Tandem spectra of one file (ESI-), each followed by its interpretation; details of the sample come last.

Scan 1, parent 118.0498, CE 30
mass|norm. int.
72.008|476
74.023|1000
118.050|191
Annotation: Likely formula C4H9NO3 ([M-H]-, ion C4H8NO3-). Elutes at 8.2 min.
Peaks:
- 72.008: C2H2NO2- loss of C2H6O
- 74.023: C2H4NO2- loss of C2H4O
- 118.050: C4H8NO3- precursor
Chance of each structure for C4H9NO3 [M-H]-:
- threonine, CC(O)C(N)C(=O)O, p=34%
- 2,3-dihydroxybutanamide, CC(O)C(O)C(N)=O, p=11%
- O-methylserine, COCC(N)C(=O)O, p=6%
- other, p=49%

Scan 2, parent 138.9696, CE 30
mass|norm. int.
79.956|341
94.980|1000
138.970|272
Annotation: [M-H]- of C2H4O5S, probably Sulfoacetic acid, O=C(O)CS(=O)(=O)O. Class: Organic sulfonic acids and derivatives. Elutes at 8.2 min.
Peaks:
- 94.980: CH3O3S- loss of CO2
- 138.970: C2H3O5S- precursor
Chance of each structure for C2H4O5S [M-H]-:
- Sulfoacetic acid, O=C(O)CS(=O)(=O)O, p=80%
- other, p=20%

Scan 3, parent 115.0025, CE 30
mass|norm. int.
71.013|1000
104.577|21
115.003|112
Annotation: Likely formula C4H4O4 ([M-H]-, ion C4H3O4-). This scan alone may not settle the call. Elutes at 8.2 min.
Peaks:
- 71.013: C3H3O2- loss of CO2
- 115.003: C4H3O4- precursor
Chance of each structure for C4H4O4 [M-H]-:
- Fumaric acid, O=C(O)C=CC(=O)O, p=33%
- 3-hydroxy-4-oxobut-2-enoic acid, O=CC(O)=CC(=O)O, p=3%
- other, p=64%

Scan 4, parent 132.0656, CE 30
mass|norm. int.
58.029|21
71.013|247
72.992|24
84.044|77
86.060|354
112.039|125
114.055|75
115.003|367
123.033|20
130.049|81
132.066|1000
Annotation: Ion formula C5H10NO3-; adduct and structure open. Class: Carboxylic acids and derivatives. Elutes at 8.2 min.
Peaks:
- 58.029: C2H4NO- loss of C3H6O2
- 71.013: C3H3O2- loss of C2H7NO
- 72.992: C2HO3- loss of C3H9N
- 84.044: C4H6NO- loss of CH4O2
- 86.060: C4H8NO- loss of CH2O2
- 114.055: C5H8NO2- loss of H2O
- 132.066: C5H10NO3- precursor

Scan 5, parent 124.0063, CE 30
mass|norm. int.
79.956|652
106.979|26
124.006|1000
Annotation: Likely inorganic or metal-containing ion. Elutes at 8.2 min.

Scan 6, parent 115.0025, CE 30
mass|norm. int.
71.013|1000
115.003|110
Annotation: Likely formula C4H4O4 ([M-H]-, ion C4H3O4-). This scan alone may not settle the call. Elutes at 8.2 min.
Peaks:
- 71.013: C3H3O2- loss of CO2
- 115.003: C4H3O4- precursor
Chance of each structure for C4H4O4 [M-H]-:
- Fumaric acid, O=C(O)C=CC(=O)O, p=31%
- 3-hydroxy-4-oxobut-2-enoic acid, O=CC(O)=CC(=O)O, p=3%
- 2-methyl-3-oxooxirane-2-carboxylic acid, CC1(C(=O)O)OC1=O, p=3%
- other, p=63%

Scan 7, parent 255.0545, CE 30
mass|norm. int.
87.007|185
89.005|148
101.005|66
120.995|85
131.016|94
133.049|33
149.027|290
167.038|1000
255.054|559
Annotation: Likely formula C8H16O7S ([M-H]-, ion C8H15O7S-). Elutes at 8.2 min.
Peaks:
- 87.007: C3H3O3-
- 89.005: C3H5OS-
- 101.005: C4H5OS-
- 120.995: C3H5O3S-
- 131.016: C5H7O2S-
- 149.027: C5H9O3S-
- 167.038: C5H11O4S- loss of C3H4O3
- 255.054: C8H15O7S- precursor
Chance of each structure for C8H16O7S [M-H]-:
- O=C(O)C(O)CSCC(O)C(O)C(O)CO (in silico), p=20%
- other, p=80%

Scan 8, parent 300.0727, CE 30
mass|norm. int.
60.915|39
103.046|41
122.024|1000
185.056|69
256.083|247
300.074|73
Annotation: Ion formula probably C12H14NO8-. Elutes at 8.2 min.
Peaks:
- 122.024: C6H4NO2-
Chance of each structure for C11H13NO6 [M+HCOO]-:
- ribosylnicotinic acid, O=C([O-])c1ccc[n+](C2OC(CO)C(O)C2O)c1, p=30%
- other, p=70%

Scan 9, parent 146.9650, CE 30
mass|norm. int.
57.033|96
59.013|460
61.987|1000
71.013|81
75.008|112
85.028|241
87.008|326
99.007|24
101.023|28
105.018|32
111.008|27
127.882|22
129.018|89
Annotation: No formula scored well. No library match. The spectrum may be mixed. Elutes at 8.3 min.

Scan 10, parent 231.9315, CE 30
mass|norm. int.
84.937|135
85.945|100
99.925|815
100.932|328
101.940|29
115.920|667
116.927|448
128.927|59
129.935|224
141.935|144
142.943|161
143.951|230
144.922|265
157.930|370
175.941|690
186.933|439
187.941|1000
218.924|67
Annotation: Likely inorganic or metal-containing ion. Elutes at 8.3 min.

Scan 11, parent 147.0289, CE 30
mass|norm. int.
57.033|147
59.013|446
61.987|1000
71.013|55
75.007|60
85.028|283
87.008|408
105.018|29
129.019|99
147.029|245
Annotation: Ion formula C5H7O5-; adduct and structure open. Elutes at 8.3 min.
Peaks:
- 57.033: C3H5O- loss of C2H2O4
- 59.013: C2H3O2- loss of C3H4O3
- 71.013: C3H3O2- loss of C2H4O3
- 75.007: C2H3O3- loss of C3H4O2
- 85.028: C4H5O2- loss of CH2O3
- 87.008: C3H3O3- loss of C2H4O2
- 129.019: C5H5O4- loss of H2O
- 147.029: C5H7O5- precursor

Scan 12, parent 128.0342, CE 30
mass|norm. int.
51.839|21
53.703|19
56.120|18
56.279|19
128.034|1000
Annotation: Ion formula C5H6NO3-; adduct and structure open. This scan alone may not settle the call. Elutes at 8.3 min.

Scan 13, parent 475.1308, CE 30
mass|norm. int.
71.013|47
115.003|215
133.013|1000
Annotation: Ion formula probably C16H27O16-. Elutes at 8.3 min.
Peaks:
- 71.013: C3H3O2-
- 115.003: C4H3O4-
- 133.013: C4H5O5-

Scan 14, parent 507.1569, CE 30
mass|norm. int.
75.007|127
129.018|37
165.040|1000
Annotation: Small ions: 75.007 C2H3O3-. Tentative formulas, best first: C18H27N4O13-, score 0.22. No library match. Elutes at 8.3 min.

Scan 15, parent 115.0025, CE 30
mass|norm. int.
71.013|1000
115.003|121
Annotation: Likely formula C4H4O4 ([M-H]-, ion C4H3O4-). This scan alone may not settle the call. Elutes at 8.3 min.
Peaks:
- 71.013: C3H3O2- loss of CO2
- 115.003: C4H3O4- precursor
Chance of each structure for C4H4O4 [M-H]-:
- Fumaric acid, O=C(O)C=CC(=O)O, p=33%
- 3-hydroxy-4-oxobut-2-enoic acid, O=CC(O)=CC(=O)O, p=3%
- other, p=64%

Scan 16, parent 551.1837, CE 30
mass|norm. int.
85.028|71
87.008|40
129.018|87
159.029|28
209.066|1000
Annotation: Tentative formulas, best first: C30H32O8P-, score 0.26. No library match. Elutes at 8.3 min.

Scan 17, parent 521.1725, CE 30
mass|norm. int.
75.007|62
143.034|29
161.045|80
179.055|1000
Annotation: Ion formula probably C18H33O17-. Elutes at 8.3 min.
Peaks:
- 75.007: C2H3O3-
- 161.045: C6H9O5-
- 179.055: C6H11O6-

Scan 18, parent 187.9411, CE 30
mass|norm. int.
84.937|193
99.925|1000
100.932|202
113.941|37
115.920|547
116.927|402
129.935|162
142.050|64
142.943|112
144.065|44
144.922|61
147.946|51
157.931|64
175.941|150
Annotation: Likely inorganic or metal-containing ion. Elutes at 8.3 min.

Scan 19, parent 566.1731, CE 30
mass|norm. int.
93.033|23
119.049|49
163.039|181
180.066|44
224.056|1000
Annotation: Tentative formulas, best first: C22H32NO16-, score 0.73. The first would be C22H33NO16 as [M-H]-. Assuming C22H32NO16-: fragment formulas: 224.056 C10H10NO5-, 180.066 C9H10NO3-, 163.039 C9H7O3-, 119.049 C8H7O-. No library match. Elutes at 8.3 min.

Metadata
Species: Arabidopsis thaliana
Mass spectrometer: Thermo Q Exactive HF hybrid Orbitrap
Material: plant tissue
Method: HILIC amide, negative mode
Data set: Arabidopsis Nit1 knockout metabolomics
